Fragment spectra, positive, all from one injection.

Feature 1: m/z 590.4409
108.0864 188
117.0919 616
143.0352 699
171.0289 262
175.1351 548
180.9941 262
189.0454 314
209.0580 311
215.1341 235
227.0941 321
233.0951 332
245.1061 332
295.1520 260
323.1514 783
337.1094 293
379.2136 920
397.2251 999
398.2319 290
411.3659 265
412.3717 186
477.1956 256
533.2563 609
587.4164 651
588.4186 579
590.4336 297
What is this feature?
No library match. Formula candidates: C35H60NO6+ (score 0.25, explains 71%). tR 502 s.

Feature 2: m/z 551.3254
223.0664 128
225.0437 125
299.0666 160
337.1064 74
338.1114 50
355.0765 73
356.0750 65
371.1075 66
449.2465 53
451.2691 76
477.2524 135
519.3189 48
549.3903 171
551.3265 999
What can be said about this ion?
Best ion formula, uncertain: C33H44FN2O4+. This scan alone may not settle the call. Confidence 0.73. tR 509 s.
Annotated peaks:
  551.3265 C33H44FN2O4+ precursor
  519.3189 C32H43N2O4+
  477.2524 C29H34FN2O3+
  299.0666 C20H11O3+
  223.0664 C14H8FN2+
Possible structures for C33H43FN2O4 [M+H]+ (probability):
  Cc1nc2c(cc(C3CCC(C)(C)CC3)n2C)c(-c2cc(F)c3c(c2C)CCCO3)c1C(OC(C)(C)C)C(=O)O, p=27%
  none of these, p=73%

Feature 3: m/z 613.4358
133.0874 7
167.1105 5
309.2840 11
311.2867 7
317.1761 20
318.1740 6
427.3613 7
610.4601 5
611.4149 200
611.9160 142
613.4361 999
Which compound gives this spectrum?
Best ion formula, uncertain: C32H62NaO9+. Another ion of the same compound would help confirm this. tR 512 s.

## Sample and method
Organism or sample type: Homo sapiens
Instrument: maXis
Preparation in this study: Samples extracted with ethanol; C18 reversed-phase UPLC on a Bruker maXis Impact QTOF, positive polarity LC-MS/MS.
Material: oral cavity swab
Clinical group: healthy late preterm infant
Method: C18 RP-UPLC maXis Impact positive mode
